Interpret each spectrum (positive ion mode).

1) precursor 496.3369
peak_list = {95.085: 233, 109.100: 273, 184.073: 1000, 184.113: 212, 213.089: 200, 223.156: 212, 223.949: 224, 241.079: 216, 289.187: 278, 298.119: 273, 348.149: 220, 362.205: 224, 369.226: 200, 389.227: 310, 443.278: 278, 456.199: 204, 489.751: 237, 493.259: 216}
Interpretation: The ion is C24H51NO7P+. This scan alone may not settle the call. Eluted at 5.9 min.

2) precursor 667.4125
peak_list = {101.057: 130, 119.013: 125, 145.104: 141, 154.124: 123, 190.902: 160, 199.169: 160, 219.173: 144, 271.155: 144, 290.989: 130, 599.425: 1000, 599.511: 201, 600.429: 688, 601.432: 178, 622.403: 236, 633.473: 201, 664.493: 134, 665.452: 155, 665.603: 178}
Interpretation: Low-mass fragments fit 154.124 C9H16NO+. Formula: undetermined. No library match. Eluted at 8.6 min.

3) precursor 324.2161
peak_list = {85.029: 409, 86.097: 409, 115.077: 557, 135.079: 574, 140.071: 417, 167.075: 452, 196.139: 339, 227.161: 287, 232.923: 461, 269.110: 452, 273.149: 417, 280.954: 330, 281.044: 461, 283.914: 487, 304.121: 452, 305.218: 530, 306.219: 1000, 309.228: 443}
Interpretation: Low-mass fragments fit 140.071 C7H10NO2+, 115.077 C6H11O2+, 86.097 C5H12N+, 85.029 C4H5O2+. Commonly read as 86.097 (leucine or isoleucine immonium), though other structures fit. Formula: undetermined. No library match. Eluted at 3.9 min.

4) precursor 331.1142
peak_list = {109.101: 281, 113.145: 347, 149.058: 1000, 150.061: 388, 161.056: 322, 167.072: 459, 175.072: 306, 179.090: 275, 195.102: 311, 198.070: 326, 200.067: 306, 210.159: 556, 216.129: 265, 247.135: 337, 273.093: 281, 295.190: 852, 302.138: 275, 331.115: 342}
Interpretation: Low-mass fragments fit 109.101 C8H13+. Formula: undetermined. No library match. Eluted at 3.7 min.

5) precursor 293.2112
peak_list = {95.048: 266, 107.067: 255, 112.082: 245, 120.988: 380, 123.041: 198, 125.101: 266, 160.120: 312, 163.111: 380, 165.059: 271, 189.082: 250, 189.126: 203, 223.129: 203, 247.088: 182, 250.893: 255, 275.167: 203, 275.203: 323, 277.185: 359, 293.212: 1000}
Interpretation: Best ion formula, uncertain: C18H29O3+. Some main peaks are unassigned, so the spectrum may be mixed. Eluted at 5.8 min.

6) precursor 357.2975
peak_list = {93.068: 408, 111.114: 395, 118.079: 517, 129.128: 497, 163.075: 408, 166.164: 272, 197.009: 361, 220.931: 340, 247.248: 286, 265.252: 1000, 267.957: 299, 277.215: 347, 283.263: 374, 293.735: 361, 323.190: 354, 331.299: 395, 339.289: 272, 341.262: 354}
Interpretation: The ion is C21H41O4+. This scan alone may not settle the call. Some main peaks are unassigned, so the spectrum may be mixed. Eluted at 7.6 min.

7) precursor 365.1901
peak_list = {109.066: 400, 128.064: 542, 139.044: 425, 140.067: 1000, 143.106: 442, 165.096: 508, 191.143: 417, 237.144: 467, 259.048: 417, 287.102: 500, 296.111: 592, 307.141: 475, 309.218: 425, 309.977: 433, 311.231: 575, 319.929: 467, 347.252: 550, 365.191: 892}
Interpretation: Low-mass fragments fit 109.066 C7H9O+. Formula: undetermined. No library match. Eluted at 3.8 min.

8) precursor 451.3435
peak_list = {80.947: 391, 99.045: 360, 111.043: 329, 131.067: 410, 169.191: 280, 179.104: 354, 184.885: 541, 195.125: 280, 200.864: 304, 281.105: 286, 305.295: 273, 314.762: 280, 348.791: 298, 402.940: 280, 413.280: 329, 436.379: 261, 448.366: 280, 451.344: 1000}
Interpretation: Low-mass fragments fit 99.045 C5H7O2+. Formula: undetermined. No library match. Eluted at 8.9 min.

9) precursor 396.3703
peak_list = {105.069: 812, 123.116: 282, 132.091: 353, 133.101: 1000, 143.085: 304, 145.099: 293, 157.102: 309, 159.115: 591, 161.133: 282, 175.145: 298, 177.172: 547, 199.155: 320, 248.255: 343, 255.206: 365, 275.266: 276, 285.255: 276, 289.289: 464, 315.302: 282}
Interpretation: Best ion formula, uncertain: C29H47+. The selected precursor is its M+1 isotope peak. Eluted at 8.7 min.

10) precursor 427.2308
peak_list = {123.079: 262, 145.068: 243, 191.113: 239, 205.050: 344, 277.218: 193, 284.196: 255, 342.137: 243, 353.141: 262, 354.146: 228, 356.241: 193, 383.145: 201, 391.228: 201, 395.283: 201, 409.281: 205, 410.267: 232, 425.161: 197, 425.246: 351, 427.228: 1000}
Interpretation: Best ion formula, uncertain: C20H36NaO8+. This ion alone may not settle the call. Some main peaks are unassigned, so the spectrum may be mixed. Eluted at 4.6 min.

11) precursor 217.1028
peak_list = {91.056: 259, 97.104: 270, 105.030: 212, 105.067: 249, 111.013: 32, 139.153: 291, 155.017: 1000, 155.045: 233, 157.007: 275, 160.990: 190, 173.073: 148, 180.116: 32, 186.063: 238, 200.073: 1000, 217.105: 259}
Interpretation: The ion is C9H17N2O2S+. This scan alone may not settle the call. Some main peaks are unassigned, so the spectrum may be mixed. Eluted at 4.0 min.

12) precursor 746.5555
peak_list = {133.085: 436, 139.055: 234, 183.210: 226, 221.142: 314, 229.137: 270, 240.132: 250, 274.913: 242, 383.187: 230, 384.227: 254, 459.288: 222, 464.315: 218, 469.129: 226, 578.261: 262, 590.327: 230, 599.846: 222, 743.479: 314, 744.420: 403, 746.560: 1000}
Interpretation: Best ion formula, uncertain: C37H80NO13+. This scan alone may not settle the call. Some main peaks are unassigned, so the spectrum may be mixed. Eluted at 6.8 min.

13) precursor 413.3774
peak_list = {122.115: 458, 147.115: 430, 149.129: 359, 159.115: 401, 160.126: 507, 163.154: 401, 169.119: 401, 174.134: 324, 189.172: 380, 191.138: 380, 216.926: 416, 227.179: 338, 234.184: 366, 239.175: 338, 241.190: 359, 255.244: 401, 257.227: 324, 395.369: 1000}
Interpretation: The ion is C29H49O+. Some main peaks are unassigned, so the spectrum may be mixed. Eluted at 7.1 min.

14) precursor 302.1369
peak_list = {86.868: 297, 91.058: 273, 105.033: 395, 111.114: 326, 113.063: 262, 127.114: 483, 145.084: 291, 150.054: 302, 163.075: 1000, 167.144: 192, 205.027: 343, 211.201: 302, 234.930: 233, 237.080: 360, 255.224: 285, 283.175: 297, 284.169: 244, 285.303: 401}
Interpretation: Best ion formula, uncertain: C17H20NO4+. This scan alone may not settle the call. Some main peaks are unassigned, so the spectrum may be mixed. Eluted at 6.0 min.

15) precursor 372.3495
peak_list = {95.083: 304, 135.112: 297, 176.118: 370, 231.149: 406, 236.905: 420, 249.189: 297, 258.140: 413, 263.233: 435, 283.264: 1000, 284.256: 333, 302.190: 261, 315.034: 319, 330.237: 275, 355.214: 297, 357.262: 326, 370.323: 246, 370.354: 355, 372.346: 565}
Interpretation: Best ion formula, uncertain: C22H46NO3+. This scan alone may not settle the call. Some main peaks are unassigned, so the spectrum may be mixed. Eluted at 6.5 min.

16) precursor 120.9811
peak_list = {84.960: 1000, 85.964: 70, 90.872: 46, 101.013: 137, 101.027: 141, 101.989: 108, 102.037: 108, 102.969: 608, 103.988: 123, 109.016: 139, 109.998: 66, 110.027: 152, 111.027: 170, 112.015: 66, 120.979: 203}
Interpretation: Likely inorganic or metal-containing ion. Eluted at 10.0 min.

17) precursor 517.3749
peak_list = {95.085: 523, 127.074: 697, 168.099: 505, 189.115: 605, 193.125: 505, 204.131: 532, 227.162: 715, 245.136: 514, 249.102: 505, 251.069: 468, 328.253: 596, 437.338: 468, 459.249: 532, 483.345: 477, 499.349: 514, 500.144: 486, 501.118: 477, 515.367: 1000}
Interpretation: Best ion formula, uncertain: C26H54NaO8+. This ion alone may not settle the call. Some main peaks are unassigned, so the spectrum may be mixed. Eluted at 6.5 min.

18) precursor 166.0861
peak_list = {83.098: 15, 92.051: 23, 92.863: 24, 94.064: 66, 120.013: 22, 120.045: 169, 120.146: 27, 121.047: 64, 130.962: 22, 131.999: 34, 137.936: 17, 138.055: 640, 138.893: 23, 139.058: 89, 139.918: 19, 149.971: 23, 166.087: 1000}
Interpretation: C9H12NO2+; most likely C9H11NO2 as [M+H]+. No structure assigned. This scan alone may not settle the call. Eluted at 3.5 min.
Annotated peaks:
94.064: C6H8N+ (C3H4O2 lost)
120.045: C7H6NO+ (C2H6O lost)
138.055: C7H8NO2+ (C2H4 lost)
166.087: C9H12NO2+ precursor
Ranked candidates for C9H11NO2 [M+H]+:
benzocaine, CCOC(=O)c1ccc(N)cc1 0.36
Ethyl 3-aminobenzoate, CCOC(=O)c1cccc(N)c1 0.14
5-(1-ethoxyethenyl)-1H-pyridin-2-one, C=C(OCC)c1ccc(=O)[nH]c1 0.04
none of these 0.46

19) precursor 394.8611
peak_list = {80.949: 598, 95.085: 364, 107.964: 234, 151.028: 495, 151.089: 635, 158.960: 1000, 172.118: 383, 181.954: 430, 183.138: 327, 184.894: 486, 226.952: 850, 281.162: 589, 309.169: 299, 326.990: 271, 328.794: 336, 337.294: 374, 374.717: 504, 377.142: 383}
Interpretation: Low-mass fragments fit 172.118 C6H14N5O+, 95.085 C7H11+. Formula: undetermined. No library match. Eluted at 9.3 min.

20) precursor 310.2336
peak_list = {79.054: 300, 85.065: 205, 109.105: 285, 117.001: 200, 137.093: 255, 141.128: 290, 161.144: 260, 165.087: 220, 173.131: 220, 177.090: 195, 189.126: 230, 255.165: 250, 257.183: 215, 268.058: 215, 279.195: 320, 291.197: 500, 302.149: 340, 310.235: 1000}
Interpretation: Best ion formula, uncertain: C16H33NNaO3+. This ion alone may not settle the call. Eluted at 5.4 min.

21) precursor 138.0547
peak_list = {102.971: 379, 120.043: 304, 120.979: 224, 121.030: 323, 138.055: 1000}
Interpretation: The ion is C7H8NO2+. Eluted at 3.6 min.
Annotated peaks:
120.043: C7H6NO+ (H2O lost)
121.030: C7H5O2+ (NH3 lost)
138.055: C7H8NO2+ precursor

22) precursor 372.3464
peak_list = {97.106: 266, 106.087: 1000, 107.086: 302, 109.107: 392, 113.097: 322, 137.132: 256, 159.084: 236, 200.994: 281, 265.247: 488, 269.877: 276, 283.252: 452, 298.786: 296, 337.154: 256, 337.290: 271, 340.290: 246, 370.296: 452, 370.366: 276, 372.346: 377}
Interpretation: Best ion formula, uncertain: C22H46NO3+. Some main peaks are unassigned, so the spectrum may be mixed. Eluted at 7.6 min.

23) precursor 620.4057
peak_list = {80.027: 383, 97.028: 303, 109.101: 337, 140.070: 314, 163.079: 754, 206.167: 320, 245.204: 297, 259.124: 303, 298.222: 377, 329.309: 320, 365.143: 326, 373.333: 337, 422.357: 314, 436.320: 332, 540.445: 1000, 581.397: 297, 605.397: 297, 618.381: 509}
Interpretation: Best ion formula, uncertain: C28H62NO11S+. This ion alone may not settle the call. Eluted at 7.3 min.

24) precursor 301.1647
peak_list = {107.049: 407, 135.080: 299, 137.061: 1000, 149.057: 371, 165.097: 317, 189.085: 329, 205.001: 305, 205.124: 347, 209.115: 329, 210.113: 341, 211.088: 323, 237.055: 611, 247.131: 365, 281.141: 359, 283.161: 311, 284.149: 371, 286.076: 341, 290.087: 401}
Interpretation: Mass differences fit 3 H2O to 247.131. Formula: undetermined. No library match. Eluted at 3.6 min.

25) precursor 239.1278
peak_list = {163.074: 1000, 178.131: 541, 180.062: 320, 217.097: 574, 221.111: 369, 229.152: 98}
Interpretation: Best ion formula, uncertain: C13H19O4+. This scan alone may not settle the call. Eluted at 4.6 min.

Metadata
Source: Homo sapiens
MS platform: maXis
Clinical group: healthy
Treatment: personal products resumed
Time: week 9
Material: skin swab, Foot
Method: C18 positive ESI, maXis Q-TOF
Project: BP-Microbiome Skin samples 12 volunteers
